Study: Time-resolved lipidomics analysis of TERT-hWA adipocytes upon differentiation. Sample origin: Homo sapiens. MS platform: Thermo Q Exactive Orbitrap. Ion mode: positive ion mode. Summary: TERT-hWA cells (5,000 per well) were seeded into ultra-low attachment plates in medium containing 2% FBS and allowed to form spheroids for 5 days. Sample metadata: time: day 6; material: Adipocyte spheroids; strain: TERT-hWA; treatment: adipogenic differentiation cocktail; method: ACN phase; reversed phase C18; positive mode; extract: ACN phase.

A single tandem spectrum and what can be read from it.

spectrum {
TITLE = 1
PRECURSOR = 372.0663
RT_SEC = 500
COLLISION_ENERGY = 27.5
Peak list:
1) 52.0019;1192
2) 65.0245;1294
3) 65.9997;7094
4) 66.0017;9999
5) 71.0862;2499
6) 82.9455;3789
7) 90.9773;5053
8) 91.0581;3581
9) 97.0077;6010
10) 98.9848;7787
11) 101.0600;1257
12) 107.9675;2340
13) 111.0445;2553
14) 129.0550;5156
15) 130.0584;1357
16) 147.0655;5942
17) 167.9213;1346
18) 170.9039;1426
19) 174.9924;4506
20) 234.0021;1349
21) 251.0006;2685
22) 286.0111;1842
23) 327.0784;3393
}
Fragments with one fitting formula: 147.0655 C6H11O4+, 129.0550 C6H9O3+, 111.0445 C6H7O2+, 101.0600 C5H9O2+. No formula scored well. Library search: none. The spectrum may be mixed.
